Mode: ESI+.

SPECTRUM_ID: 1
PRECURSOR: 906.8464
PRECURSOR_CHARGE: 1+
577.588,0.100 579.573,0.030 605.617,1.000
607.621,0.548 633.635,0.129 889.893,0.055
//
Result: The ion is C57H112NO6+. A better scan would help confirm this. Retention time: 1754 s.

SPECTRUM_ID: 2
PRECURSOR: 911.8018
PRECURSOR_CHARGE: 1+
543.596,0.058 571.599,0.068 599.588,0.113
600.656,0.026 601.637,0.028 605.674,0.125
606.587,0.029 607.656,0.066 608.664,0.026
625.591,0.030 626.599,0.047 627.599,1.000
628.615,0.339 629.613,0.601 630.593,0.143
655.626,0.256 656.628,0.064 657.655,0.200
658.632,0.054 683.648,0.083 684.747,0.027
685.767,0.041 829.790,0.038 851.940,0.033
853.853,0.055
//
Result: The ion is C57H108NaO6+. A better scan would help confirm this. Retention time: 1767 s.

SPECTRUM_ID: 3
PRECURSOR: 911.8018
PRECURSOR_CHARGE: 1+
95.085,0.013[C7H11+] 97.101,0.005 109.101,0.008[C8H13+]
123.116,0.006[C9H15+] 265.251,0.008[C18H33O+] 267.269,0.007[C18H35O+]
521.455,0.006 543.438,0.008[C33H60NaO4+] 577.519,0.009
579.526,0.005 599.501,0.013[C37H68NaO4+] 604.533,0.010
605.550,0.109 606.550,0.011 607.565,0.061
626.520,0.008 627.531,0.131[C39H72NaO4+] 628.533,0.009
629.547,0.060[C39H74NaO4+] 633.581,0.025 635.596,0.019
655.561,0.020[C41H76NaO4+] 657.575,0.016 661.610,0.006
683.593,0.011[C43H80NaO4+] 853.732,0.005 911.800,1.000[C57H108NaO6+ precursor]
//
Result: C57H108NaO6+; most likely C57H108O6 as [M+Na]+. No structure assigned. Retention time: 1766 s.

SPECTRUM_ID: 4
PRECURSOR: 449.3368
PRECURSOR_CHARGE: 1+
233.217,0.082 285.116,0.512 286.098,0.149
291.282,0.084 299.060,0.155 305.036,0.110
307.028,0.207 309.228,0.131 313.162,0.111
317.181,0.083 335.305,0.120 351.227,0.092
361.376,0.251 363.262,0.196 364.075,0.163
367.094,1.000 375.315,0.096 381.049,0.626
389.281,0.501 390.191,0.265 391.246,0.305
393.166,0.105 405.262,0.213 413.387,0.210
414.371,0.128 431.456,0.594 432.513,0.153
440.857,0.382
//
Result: Tentative composition C26H45N2O4+. A better scan would help confirm this. Much of the strong signal is not assigned to this ion. Retention time: 1783 s.

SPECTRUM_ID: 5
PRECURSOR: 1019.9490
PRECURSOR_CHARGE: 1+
95.085,0.107[C7H11+] 109.101,0.140[C8H13+] 121.101,0.082[C9H13+]
123.117,0.106[C9H15+] 133.101,0.060[C10H13+] 135.117,0.138[C10H15+]
147.117,0.165[C11H15+] 149.133,0.125[C11H17+] 161.133,0.149[C12H17+]
163.149,0.061[C12H19+] 175.148,0.106[C13H19+] 189.163,0.063[C14H21+]
193.194,0.050[C14H25+] 201.163,0.052[C15H21+] 203.180,0.051
215.179,0.056[C16H23+] 233.227,0.052[C17H29+] 243.211,0.073[C18H27+]
247.242,0.058[C18H31+] 259.241,0.052[C19H31+] 287.272,0.060[C21H35+]
369.351,0.445[C27H45+] 689.624,0.087[C48H81O2+] 697.662,0.047[C51H85+]
731.681,0.055 737.696,0.109[C54H89+] 743.671,0.075[C52H87O2+]
1019.951,1.000[C72H123O2+ precursor]
//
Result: C72H123O2+; most likely C72H122O2 as [M+H]+. No structure assigned. A better scan would help confirm this. Retention time: 1747 s.
Structure candidates for C72H122O2 [M+H]+, most likely first: CC(C)CCCC(C)C1CCC2C3CC=C4CC(CCCCCCCCC=CCCCCCCCC(=O)OC5CCC6(C)C(=CCC7C6CCC6(C)C(C(C)CCCC(C)C)CCC76)C5)CCC4(C)C3CCC12C: 0.25; other: 0.75

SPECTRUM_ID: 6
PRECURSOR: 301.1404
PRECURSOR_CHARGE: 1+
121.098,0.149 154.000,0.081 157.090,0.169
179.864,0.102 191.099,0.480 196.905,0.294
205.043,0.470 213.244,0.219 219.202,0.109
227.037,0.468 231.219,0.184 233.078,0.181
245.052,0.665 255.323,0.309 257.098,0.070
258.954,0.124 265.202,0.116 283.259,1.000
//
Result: Tentative composition C16H22NaO4+. A better scan would help confirm this. Much of the strong signal is not assigned to this ion. Retention time: 1768 s.

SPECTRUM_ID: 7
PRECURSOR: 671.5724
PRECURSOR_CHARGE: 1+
95.085,0.023 109.101,0.025 135.117,0.027
147.117,0.044[C11H15+] 149.132,0.027 161.133,0.045[C12H17+]
175.148,0.022 243.211,0.019 303.229,0.947[C18H32NaO2+]
369.351,0.142[C27H45+] 671.573,1.000[C45H76NaO2+ precursor]
//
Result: Tentatively the lipid CE 18:2 (C45H76O2, [M+Na]+). Retention time: 1772 s.

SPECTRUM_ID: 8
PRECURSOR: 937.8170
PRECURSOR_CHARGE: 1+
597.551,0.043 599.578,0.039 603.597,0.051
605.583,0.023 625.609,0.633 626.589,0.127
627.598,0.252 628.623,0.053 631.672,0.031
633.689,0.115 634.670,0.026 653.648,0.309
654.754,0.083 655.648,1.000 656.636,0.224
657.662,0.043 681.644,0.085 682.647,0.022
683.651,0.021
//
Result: The ion is C59H110NaO6+. A better scan would help confirm this. Retention time: 1756 s.

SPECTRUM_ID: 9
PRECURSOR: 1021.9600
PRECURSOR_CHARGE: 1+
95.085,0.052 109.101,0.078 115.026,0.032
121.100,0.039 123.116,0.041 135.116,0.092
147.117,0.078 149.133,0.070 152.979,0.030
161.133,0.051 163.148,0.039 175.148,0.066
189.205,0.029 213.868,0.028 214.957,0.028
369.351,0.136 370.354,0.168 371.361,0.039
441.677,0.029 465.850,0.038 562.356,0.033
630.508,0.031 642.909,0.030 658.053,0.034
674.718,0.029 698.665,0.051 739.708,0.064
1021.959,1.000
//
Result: By mass alone: 163.148 C12H19+, 161.133 C12H17+, 149.133 C11H17+, 147.117 C11H15+, 135.116 C10H15+, 123.116 C9H15+, 109.101 C8H13+, 95.085 C7H11+. Retention time: 1750 s.

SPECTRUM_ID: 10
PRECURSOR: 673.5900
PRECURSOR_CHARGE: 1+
303.168,0.285 304.178,0.321 305.186,1.000[C20H26NaO+]
369.301,0.045 591.172,0.026 655.519,0.035
673.581,0.394
//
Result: C45H78NaO2+; most likely C45H78O2 as [M+Na]+. No structure assigned. A better scan would help confirm this. Retention time: 1771 s.

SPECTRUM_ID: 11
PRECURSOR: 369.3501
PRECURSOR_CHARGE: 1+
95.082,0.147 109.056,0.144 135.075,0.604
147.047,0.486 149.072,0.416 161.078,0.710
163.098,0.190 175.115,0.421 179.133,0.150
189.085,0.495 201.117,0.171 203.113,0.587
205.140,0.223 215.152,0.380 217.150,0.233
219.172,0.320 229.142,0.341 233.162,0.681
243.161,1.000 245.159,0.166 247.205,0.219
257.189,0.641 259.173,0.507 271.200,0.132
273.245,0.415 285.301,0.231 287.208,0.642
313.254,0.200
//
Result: The ion is C27H45+. A better scan would help confirm this. Much of the strong signal is not assigned to this ion. Retention time: 1745 s.

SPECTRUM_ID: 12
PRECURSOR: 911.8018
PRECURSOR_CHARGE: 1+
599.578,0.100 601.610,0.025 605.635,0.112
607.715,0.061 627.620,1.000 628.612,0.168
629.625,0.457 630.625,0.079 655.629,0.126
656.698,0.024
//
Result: The ion is C57H108NaO6+. A better scan would help confirm this. Retention time: 1754 s.

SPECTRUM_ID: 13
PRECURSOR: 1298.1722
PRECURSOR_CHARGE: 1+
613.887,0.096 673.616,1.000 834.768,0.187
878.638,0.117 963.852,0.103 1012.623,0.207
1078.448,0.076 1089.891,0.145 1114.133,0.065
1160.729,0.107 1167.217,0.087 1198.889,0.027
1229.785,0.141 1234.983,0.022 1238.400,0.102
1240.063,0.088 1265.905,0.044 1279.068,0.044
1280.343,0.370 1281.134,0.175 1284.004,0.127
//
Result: Tentative composition C90H153O4+. Another ion of the same compound would help confirm this. Retention time: 1754 s.

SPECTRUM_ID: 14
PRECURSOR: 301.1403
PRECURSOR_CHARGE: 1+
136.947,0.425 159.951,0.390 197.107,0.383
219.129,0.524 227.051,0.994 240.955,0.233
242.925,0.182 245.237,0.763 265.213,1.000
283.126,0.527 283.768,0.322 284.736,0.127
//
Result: Tentative composition C16H22NaO4+. A better scan would help confirm this. Much of the strong signal is not assigned to this ion. Retention time: 1778 s.

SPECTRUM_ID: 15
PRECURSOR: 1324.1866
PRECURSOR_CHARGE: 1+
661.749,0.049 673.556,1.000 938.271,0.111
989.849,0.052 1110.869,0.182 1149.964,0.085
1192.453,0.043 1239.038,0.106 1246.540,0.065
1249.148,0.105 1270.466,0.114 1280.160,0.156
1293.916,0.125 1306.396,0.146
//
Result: Tentative composition C90H156NaO4+. Another ion of the same compound would help confirm this. Much of the strong signal is not assigned to this ion. Retention time: 1752 s.

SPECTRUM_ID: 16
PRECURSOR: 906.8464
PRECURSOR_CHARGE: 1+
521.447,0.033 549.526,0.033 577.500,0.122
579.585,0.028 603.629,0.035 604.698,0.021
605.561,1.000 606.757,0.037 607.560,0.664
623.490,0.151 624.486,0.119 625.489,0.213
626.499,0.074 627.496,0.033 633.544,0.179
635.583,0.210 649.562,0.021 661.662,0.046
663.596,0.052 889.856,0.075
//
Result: The ion is C57H112NO6+. Retention time: 1766 s.

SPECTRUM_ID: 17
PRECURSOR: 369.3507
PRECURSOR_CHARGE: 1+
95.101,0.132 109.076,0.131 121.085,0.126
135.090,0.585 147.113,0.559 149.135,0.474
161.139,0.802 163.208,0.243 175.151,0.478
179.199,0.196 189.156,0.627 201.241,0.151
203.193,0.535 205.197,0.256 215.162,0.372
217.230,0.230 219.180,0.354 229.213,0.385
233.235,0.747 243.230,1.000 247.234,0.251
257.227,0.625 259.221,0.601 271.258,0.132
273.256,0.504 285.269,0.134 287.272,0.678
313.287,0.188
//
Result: Tentative composition C27H45+. Much of the strong signal is not assigned to this ion. Retention time: 1765 s.

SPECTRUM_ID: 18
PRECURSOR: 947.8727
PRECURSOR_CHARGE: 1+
109.141,0.233 112.849,0.219 113.986,0.241
121.101,0.390[C9H13+] 135.117,0.382[C10H15+] 297.828,0.285
577.521,0.376[C37H69O4+] 578.514,0.451[C36H68NO4+] 579.432,0.666
603.531,0.472[C34H71N2O6+] 625.513,0.495[C36H69N2O6+] 643.568,0.450
647.595,0.523 648.337,0.281 648.600,0.848
650.623,0.391 665.539,0.717 673.614,0.548[C44H81O4+]
674.615,1.000 694.150,0.310 729.036,0.296
//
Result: Tentative composition C59H115N2O6+. Another ion of the same compound would help confirm this. Retention time: 1760 s.

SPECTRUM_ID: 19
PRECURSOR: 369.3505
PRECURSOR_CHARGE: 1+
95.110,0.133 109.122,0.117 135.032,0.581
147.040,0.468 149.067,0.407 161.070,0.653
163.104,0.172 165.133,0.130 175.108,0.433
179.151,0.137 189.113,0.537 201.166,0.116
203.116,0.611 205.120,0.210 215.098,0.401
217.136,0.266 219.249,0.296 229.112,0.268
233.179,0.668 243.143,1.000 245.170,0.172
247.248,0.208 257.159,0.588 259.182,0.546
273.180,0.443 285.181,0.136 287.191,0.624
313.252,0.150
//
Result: The ion is C27H45+. A better scan would help confirm this. Much of the strong signal is not assigned to this ion. Retention time: 1754 s.

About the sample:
Species: Homo sapiens
MS platform: LTQ Velos ETD
Study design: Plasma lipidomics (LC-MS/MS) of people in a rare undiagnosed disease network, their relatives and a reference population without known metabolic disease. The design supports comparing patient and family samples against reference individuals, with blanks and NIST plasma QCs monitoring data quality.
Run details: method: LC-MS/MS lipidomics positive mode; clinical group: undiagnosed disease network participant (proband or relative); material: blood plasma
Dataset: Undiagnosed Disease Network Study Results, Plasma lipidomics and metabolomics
